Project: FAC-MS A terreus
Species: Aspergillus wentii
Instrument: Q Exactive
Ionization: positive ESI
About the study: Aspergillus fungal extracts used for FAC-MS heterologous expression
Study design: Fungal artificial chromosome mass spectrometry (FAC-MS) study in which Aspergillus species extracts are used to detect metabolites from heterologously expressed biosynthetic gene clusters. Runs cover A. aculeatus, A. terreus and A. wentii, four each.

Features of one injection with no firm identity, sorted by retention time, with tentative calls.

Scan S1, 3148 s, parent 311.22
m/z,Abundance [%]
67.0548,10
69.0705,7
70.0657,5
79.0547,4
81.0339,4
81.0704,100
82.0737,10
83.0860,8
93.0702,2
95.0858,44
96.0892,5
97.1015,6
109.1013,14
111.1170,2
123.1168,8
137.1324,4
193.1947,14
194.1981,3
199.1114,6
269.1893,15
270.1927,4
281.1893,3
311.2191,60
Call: Small ions: 123.1168 C9H15+, 109.1013 C8H13+, 95.0858 C7H11+.

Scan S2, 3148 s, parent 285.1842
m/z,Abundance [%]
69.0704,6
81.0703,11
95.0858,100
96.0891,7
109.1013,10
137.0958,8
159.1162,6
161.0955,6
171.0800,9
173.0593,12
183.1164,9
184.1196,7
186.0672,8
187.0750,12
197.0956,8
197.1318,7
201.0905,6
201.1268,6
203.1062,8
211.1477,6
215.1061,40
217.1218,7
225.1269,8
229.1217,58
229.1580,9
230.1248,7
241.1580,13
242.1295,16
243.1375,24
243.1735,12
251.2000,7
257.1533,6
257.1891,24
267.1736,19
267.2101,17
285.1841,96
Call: Small ions: 137.0958 C9H13O+, 109.1013 C8H13+, 95.0858 C7H11+.

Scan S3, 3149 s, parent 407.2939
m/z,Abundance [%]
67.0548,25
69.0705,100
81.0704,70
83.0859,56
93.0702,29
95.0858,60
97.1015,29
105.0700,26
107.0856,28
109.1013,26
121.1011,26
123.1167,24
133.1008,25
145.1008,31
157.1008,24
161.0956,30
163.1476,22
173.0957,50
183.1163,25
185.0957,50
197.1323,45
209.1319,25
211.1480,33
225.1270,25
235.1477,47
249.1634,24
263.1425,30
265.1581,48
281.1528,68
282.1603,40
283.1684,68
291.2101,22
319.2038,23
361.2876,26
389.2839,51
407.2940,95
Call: Small ions: 161.0956 C11H13O+, 145.1008 C11H13+, 95.0858 C7H11+.
